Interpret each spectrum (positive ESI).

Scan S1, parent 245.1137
80.948; 9 / 82.945; 7 / 100.112; 16 <C6H14N+> / 110.060; 5 / 137.071; 23 <C7H9N2O+> / 144.066; 8 / 150.079; 11 / 151.087; 13 <C8H11N2O+ (loss of C2H6O4)> / 163.087; 7 / 168.090; 7 / 170.081; 8 / 184.085; 11 / 185.092; 8 / 186.100; 230 / 197.092; 16 <C9H13N2O3+ (loss of CH4O2)> / 199.108; 20 <C9H15N2O3+ (loss of CH2O2)> / 203.102; 14 <C8H15N2O4+ (loss of C2H2O)> / 209.092; 48 <C10H13N2O3+ (loss of 2 H2O)> / 227.082; 7 / 227.103; 14 <C10H15N2O4+ (loss of H2O)> / 230.090; 151 <C9H14N2O5+•> / 245.113; 999 <precursor>
ID: [M+H]+ of C10H16N2O5, probably Palythine, COC1=C(NCC(=O)O)CC(O)(CO)CC1=N. Class: Carboxylic acids and derivatives. Observed at 0.7 min.
Candidates for C10H16N2O5 [M+H]+, with the chance of each: Palythine, COC1=C(NCC(=O)O)CC(O)(CO)CC1=N (79%) | something else (21%)

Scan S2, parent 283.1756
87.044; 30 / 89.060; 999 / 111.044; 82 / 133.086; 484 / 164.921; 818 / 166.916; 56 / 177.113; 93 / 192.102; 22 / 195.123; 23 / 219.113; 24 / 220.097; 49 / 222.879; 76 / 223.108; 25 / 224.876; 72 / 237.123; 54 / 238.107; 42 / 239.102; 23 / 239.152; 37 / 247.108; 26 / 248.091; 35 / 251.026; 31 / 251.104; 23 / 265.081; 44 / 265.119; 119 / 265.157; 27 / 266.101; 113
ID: Small ions: 133.086 C6H13O3+, 89.060 C4H9O2+. Commonly read as 133.086 (polyethylene glycol unit), 89.060 (polyethylene glycol unit), though other structures fit. Observed at 0.7 min.

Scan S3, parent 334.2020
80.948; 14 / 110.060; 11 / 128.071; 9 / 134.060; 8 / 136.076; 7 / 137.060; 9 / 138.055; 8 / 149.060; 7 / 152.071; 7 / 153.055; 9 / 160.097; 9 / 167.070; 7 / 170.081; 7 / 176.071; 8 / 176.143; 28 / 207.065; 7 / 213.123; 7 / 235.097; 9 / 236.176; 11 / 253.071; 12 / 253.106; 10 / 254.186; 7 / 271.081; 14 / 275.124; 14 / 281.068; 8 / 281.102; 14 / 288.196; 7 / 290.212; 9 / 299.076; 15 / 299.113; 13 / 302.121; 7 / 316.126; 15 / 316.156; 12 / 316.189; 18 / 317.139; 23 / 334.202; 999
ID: Tentative composition C19H28NO4+. This scan alone may not settle the call. Observed at 0.7 min.

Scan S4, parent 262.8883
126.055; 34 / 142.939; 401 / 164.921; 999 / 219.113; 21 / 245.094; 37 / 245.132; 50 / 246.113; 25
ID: Likely inorganic or metal-containing ion. Observed at 0.8 min.

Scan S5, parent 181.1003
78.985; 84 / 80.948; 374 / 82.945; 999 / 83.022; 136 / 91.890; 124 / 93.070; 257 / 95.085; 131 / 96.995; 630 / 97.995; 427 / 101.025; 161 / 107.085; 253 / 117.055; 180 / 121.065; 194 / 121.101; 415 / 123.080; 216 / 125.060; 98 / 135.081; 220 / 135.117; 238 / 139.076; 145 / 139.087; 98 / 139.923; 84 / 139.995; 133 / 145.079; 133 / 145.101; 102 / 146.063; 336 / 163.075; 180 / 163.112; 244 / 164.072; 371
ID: Losses from the precursor: H2O + NH3 to 146.063, 2 H2O to 145.079. Small ions: 107.085 C8H11+, 93.070 C7H9+. Observed at 0.6 min.

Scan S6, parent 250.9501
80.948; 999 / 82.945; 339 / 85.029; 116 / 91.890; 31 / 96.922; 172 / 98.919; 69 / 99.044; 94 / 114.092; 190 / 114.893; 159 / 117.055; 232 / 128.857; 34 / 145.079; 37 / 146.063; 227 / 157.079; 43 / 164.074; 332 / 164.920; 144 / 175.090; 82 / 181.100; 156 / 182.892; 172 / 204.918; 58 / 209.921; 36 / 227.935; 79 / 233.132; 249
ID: Likely inorganic or metal-containing ion. This scan alone may not settle the call. Observed at 0.6 min.

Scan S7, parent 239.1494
89.060; 999 <C4H9O2+ from *CCOCCO> / 133.086; 451 <C6H13O3+ from *CCOCCOCCO> / 151.097; 35 / 177.113; 37 / 195.124; 24 / 239.146; 102
ID: [M+H]+ of C10H22O6, probably pentaethylene glycol, OCCOCCOCCOCCOCCO. Class: Organooxygen compounds. Observed at 0.7 min.
Candidates for C10H22O6 [M+H]+, with the chance of each: pentaethylene glycol, OCCOCCOCCOCCOCCO (90%) | something else (10%)

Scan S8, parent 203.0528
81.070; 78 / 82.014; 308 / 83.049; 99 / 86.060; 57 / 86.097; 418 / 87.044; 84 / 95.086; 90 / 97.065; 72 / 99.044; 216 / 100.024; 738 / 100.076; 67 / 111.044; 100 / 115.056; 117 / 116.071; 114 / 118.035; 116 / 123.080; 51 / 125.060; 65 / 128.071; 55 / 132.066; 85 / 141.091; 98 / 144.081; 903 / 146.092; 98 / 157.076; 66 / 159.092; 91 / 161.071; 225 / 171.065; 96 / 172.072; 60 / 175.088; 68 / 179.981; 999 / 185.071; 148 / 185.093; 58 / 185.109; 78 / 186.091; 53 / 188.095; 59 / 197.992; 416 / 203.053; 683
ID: Small ions: 157.076 C10H9N2+, 87.044 C4H7O2+. Observed at 0.7 min.

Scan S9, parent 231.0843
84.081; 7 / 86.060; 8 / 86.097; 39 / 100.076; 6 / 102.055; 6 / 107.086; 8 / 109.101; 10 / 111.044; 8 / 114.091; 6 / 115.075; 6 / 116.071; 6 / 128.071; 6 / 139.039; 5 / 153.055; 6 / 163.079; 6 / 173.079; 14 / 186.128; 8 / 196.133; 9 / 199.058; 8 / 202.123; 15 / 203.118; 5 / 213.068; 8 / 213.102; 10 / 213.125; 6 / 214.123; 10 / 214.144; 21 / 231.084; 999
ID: Losses from the precursor: CH4O to 199.058. Small ions: 139.039 C7H7O3+, 128.071 C6H10NO2+, 115.075 C6H11O2+, 107.086 C8H11+, 102.055 C4H8NO2+, 100.076 C5H10NO+, 86.060 C4H8NO+, 84.081 C5H10N+. Commonly read as 84.081 (lysine or pipecolate immonium), though other structures fit. Observed at 0.7 min.

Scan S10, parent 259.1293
80.948; 88 / 82.945; 85 / 86.060; 5 / 100.112; 85 <C6H14N+> / 104.107; 26 <C5H14NO+> / 105.110; 39 / 111.044; 10 <C6H7O2+> / 114.091; 26 <C6H12NO+> / 117.139; 6 / 125.000; 5 / 137.071; 5 / 140.904; 7 / 151.087; 12 <C8H11N2O+> / 163.087; 10 <C9H11N2O+ (loss of C2H8O4)> / 170.081; 15 <C8H12NO3+ (loss of C3H7NO2)> / 181.097; 6 / 184.085; 110 <C8H12N2O3+•> / 185.092; 27 <C8H13N2O3+ (loss of C3H6O2)> / 199.108; 12 <C9H15N2O3+ (loss of C2H4O2)> / 208.085; 8 / 209.165; 25 / 211.107; 9 <C10H15N2O3+ (loss of CH4O2)> / 212.079; 28 <C9H12N2O4+•> / 213.087; 60 <C9H13N2O4+ (loss of C2H6O)> / 214.094; 5 / 223.108; 47 <C11H15N2O3+ (loss of 2 H2O)> / 226.095; 6 / 227.176; 10 / 241.117; 15 / 242.100; 8 / 244.106; 233 <C10H16N2O5+•> / 259.129; 999 <precursor>
ID: C11H19N2O5+; most likely C11H18N2O5 as [M+H]+. No structure assigned. This scan alone may not settle the call. Observed at 0.7 min.
Candidates for C11H18N2O5 [M+H]+, with the chance of each: aplysiapalythine C, CN=C1CC(O)(CO)CC(NCC(=O)O)=C1OC (23%) | COC1=C(NC=C(O)CO)CC(O)(CO)CC1=N (in silico) (5%) | something else (72%)

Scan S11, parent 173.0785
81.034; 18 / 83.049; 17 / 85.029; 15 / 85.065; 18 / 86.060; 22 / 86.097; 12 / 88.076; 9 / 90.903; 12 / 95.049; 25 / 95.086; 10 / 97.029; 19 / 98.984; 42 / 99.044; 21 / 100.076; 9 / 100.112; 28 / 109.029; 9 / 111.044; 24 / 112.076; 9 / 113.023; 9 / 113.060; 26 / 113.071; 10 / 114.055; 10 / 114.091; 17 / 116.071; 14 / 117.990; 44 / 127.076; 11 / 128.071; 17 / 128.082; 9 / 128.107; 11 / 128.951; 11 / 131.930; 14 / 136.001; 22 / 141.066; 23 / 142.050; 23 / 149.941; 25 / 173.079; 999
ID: Small ions: 142.050 C6H8NO3+, 128.082 C5H10N3O+, 128.071 C6H10NO2+, 116.071 C5H10NO2+, 114.055 C5H8NO2+, 113.071 C5H9N2O+, 113.023 C5H5O3+, 100.076 C5H10NO+, 99.044 C5H7O2+, 97.029 C5H5O2+. Observed at 0.7 min.

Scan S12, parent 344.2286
75.045; 40 <C3H7O2+> / 80.948; 43 / 85.029; 84 <C4H5O2+> / 87.044; 77 <C4H7O2+> / 89.060; 999 <C4H9O2+> / 97.029; 49 <C5H5O2+> / 99.044; 21 / 115.039; 33 / 115.056; 86 / 127.039; 63 <C6H7O3+> / 129.055; 22 / 133.086; 668 <C6H13O3+> / 145.050; 41 <C6H9O4+> / 159.082; 42 / 163.060; 39 / 164.921; 109 / 175.076; 28 / 177.112; 141 <C8H17O4+> / 203.071; 21 / 203.108; 79 / 217.086; 27 / 221.139; 25 / 239.149; 32 / 245.082; 42 / 245.118; 23 / 263.093; 52 / 281.101; 35 / 283.176; 32 / 291.087; 65 / 291.123; 22 / 299.121; 23 / 306.854; 22 / 309.100; 99 / 326.123; 21 / 327.110; 82 / 327.202; 366 <C14H31O8+ (loss of NH3)>
ID: Likely heptaethylene glycol, OCCOCCOCCOCCOCCOCCOCCO or a close isomer (C14H30O8, [M+NH4]+). Observed at 0.7 min.
Candidates for C14H30O8 [M+NH4]+, with the chance of each: heptaethylene glycol, OCCOCCOCCOCCOCCOCCOCCO (14%) | something else (86%)

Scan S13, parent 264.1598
83.049; 7 <C5H7O+> / 110.060; 8 <C6H8NO+> / 111.044; 10 <C6H7O2+> / 127.039; 10 <C6H7O3+> / 132.081; 10 <C9H10N+> / 137.023; 8 <C7H5O3+> / 144.066; 34 <C6H10NO3+> / 164.921; 8 / 169.050; 12 / 176.107; 9 <C11H14NO+ (loss of C4H8O2)> / 180.138; 7 <C11H18NO+ (loss of C4H4O2)> / 181.146; 8 / 190.086; 8 <C11H12NO2+ (loss of C4H10O)> / 190.123; 15 <C12H16NO+ (loss of C3H6O2)> / 196.097; 41 <C10H14NO3+ (loss of C5H8)> / 200.107; 10 <C13H14NO+ (loss of C2H8O2)> / 202.123; 11 <C13H16NO+ (loss of C2H6O2)> / 204.102; 16 <C12H14NO2+ (loss of C3H8O)> / 204.138; 11 <C13H18NO+ (loss of C2H4O2)> / 211.061; 7 / 214.106; 9 / 218.080; 9 / 218.117; 25 <C13H16NO2+ (loss of C2H6O)> / 218.153; 7 <C14H20NO+ (loss of CH2O2)> / 219.112; 7 / 220.132; 21 / 228.104; 8 / 232.097; 19 / 232.117; 10 / 246.077; 10 / 246.111; 66 / 246.128; 10 / 246.153; 20 / 247.100; 8 / 247.109; 7 / 264.160; 999 <precursor>
ID: Composition C15H22NO3+; not identified further. Observed at 0.7 min.

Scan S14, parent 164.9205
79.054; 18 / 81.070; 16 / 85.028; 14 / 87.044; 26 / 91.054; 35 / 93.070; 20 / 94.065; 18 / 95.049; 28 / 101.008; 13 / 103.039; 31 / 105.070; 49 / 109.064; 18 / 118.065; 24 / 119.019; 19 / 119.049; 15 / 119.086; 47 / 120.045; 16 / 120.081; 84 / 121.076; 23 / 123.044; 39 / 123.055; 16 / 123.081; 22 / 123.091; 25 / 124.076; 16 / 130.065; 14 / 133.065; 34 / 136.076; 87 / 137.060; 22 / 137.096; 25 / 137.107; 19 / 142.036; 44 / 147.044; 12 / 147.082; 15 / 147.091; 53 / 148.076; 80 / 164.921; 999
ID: Not annotated. Observed at 0.7 min.

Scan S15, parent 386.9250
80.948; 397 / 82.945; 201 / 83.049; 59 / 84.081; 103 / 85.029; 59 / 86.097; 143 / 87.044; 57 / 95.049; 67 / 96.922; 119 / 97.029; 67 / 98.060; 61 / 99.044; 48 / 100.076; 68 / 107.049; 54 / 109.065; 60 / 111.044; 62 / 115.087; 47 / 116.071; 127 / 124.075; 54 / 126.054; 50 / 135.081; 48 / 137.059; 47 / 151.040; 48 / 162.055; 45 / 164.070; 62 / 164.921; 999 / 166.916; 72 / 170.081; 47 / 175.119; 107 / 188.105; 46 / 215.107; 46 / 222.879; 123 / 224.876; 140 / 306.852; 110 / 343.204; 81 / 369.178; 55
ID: Likely inorganic or metal-containing ion. This scan alone may not settle the call. Observed at 0.6 min.

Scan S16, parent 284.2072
80.948; 59 / 86.096; 30 / 87.044; 71 <C4H7O2+> / 89.060; 723 <C4H9O2+> / 90.063; 42 / 97.029; 57 <C5H5O2+> / 103.039; 176 <C4H7O3+> / 103.075; 62 <C5H11O2+> / 111.044; 39 / 117.055; 34 / 119.070; 41 <C5H11O3+> / 127.039; 76 <C6H7O3+> / 133.086; 605 <C6H13O3+> / 134.089; 31 / 139.039; 44 / 147.065; 35 / 151.097; 40 / 164.921; 284 / 177.112; 87 / 178.086; 37 / 195.122; 34 / 206.082; 48 / 217.071; 31 / 220.096; 52 / 221.101; 53 / 224.091; 33 / 226.144; 36 / 238.106; 57 / 239.149; 999 <C10H23O6+ (loss of C2H7N)> / 248.093; 35 / 266.065; 63 / 266.102; 104 / 266.139; 39 / 266.175; 36 / 267.098; 51 / 267.133; 69
ID: C12H30NO6+; most likely C12H26O6 as [M+NH4]+. No structure assigned. Class: Organooxygen compounds. Observed at 0.7 min.
Candidates for C12H26O6 [M+NH4]+, with the chance of each: 3,6,9,12,15-Pentaoxaheptadecan-1-ol, CCOCCOCCOCCOCCOCCO (16%) | something else (84%)

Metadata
Source given for the study: Ocean Environmental Samples
Instrument: Q Exactive
Study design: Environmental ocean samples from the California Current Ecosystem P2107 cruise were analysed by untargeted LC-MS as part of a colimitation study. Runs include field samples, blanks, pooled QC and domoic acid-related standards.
Method: Q Exactive
Dataset: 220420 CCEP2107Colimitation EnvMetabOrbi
